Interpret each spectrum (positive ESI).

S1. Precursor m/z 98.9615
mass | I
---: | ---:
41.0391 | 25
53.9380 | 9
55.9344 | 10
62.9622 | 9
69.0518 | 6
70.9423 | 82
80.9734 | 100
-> Reads as inorganic or metal-containing ion.

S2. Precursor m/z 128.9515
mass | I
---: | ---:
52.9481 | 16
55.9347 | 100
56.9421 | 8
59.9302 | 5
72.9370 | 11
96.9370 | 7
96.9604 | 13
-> Reads as inorganic or metal-containing ion.

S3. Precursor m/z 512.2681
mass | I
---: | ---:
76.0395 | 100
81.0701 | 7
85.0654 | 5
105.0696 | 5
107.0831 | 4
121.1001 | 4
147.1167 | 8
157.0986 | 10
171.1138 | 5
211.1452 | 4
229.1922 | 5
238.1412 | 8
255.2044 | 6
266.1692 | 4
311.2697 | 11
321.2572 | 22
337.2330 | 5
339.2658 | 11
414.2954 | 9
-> Best ion formula, uncertain: C26H42NO7S+.
Candidates, with the chance of each: CC(CCC(=O)NCC(=O)O)C1CCC2C3CC=C4CC(OS(=O)(=O)O)CCC4(C)C3CCC12C as [M+H]+, p=26%; CC(CCC(=O)NCC(=O)O)C1CCC2C3C(O)CC4CC(OS(=O)(=O)O)CCC4(C)C3CCC12C as [M+H-H2O]+, p=5%; other, p=69%

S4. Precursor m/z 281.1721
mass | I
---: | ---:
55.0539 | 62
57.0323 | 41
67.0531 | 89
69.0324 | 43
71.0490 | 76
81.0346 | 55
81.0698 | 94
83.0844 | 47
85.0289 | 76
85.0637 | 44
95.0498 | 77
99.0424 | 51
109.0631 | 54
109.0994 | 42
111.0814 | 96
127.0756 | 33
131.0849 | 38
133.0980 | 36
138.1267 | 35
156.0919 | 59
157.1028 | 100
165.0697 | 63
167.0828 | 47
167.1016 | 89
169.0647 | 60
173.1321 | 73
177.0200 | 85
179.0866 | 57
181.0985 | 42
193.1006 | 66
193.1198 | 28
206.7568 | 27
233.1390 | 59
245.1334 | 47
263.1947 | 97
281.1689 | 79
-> By mass alone: 85.0289 C4H5O2+, 81.0698 C6H9+, 71.0490 C4H7O+.

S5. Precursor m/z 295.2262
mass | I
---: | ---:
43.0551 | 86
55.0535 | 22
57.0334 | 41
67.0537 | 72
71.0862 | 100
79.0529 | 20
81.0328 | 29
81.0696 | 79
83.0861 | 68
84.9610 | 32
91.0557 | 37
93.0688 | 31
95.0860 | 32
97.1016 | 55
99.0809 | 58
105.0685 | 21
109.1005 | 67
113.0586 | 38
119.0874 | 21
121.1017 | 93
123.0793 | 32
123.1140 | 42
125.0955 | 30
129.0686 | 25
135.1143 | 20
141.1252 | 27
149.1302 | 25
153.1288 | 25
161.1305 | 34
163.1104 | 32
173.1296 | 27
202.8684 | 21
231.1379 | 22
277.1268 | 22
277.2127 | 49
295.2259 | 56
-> The ion is C18H31O3+. A better scan would help confirm this.

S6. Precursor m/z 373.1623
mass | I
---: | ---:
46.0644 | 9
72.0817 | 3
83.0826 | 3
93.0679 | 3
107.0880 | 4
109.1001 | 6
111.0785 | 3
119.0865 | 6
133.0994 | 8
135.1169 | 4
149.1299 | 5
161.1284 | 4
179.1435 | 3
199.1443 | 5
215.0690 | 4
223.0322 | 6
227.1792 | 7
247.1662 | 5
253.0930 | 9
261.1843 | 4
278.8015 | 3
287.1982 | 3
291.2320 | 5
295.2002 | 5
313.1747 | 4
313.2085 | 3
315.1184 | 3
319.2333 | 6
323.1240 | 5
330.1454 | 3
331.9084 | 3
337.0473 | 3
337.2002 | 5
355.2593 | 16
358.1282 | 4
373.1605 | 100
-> Best ion formula, uncertain: C19H26NaO6+.

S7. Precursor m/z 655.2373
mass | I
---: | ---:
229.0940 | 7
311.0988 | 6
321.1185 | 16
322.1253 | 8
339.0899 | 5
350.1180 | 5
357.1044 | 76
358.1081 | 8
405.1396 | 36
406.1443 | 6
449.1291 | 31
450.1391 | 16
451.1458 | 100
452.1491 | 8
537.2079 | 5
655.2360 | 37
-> Tentative formulas, best first: C29H39N2O15+, score 0.10.

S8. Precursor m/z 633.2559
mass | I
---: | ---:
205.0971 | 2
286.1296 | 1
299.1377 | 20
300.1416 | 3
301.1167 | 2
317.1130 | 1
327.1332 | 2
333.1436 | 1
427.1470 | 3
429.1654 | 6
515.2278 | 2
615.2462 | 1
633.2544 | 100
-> Best ion formula, uncertain: C33H37N4O9+.

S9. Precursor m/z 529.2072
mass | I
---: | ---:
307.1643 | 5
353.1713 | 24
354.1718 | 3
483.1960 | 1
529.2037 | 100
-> Ion C26H34NaO10+, likely [M+Na]+ of C26H34O10; structure open. This ion alone may not settle the call.

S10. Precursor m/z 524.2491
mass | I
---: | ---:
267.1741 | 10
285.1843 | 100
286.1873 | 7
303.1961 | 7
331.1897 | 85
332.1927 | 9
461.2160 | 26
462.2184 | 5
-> Ion C26H38NO10+, likely [M+NH4]+ of C26H34O10; structure open. Likely class: Prenol lipids.

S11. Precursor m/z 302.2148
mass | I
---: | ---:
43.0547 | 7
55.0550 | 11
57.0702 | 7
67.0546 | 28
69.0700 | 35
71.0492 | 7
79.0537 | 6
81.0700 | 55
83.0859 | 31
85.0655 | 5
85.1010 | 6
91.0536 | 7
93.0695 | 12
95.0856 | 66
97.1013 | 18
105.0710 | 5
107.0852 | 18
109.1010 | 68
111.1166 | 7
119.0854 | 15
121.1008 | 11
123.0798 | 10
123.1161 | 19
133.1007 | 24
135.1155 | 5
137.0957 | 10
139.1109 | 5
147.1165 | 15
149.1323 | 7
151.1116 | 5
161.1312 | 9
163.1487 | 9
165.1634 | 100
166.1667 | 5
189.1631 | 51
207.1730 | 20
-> Best ion formula, uncertain: C16H32NO2S+.

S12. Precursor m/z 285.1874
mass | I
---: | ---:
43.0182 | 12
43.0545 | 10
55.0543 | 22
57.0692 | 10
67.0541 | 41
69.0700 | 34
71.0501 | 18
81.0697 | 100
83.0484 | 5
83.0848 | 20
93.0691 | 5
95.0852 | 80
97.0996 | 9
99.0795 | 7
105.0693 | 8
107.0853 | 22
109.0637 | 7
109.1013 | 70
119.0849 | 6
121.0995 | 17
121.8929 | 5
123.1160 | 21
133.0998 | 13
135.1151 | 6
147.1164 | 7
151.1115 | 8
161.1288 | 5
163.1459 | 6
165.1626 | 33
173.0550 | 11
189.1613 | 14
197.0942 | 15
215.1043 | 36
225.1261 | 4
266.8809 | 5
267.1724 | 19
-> By mass alone: 109.1013 C8H13+, 95.0852 C7H11+, 81.0697 C6H9+. Tentative formulas, best first: C16H29O2S+, score 0.09.

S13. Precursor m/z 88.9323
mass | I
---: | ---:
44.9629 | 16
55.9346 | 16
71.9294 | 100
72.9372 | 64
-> Reads as inorganic or metal-containing ion.

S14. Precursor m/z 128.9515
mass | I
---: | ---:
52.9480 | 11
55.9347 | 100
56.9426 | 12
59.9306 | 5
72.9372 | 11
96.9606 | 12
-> Reads as inorganic or metal-containing ion.

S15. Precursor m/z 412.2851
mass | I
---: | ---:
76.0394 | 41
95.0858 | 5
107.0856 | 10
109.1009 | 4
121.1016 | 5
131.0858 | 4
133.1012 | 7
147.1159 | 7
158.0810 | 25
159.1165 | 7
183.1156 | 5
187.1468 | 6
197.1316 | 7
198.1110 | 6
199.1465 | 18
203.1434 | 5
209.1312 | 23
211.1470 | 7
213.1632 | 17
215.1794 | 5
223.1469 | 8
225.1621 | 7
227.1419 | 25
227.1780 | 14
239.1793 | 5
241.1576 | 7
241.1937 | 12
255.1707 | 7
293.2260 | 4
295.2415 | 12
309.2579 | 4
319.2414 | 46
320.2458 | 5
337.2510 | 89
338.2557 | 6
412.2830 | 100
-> Precursor loses C2H5NO2 to 337.2510. Ion C26H38NO3+, likely [M+H-2H2O]+ of C26H41NO5; structure open. Likely class: Steroids and steroid derivatives.

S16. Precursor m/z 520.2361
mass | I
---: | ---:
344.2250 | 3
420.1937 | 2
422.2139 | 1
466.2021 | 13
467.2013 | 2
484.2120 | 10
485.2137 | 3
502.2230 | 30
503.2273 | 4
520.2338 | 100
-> Precursor loses H2O to 502.2230, 2 H2O to 484.2120, 3 H2O to 466.2021.

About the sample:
Organism or sample type: Homo sapiens
Mass spectrometer: 6545 Q-TOF LC/MS
Dataset: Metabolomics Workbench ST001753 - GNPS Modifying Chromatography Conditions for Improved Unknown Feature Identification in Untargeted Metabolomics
Tags: GNPS
MassIVE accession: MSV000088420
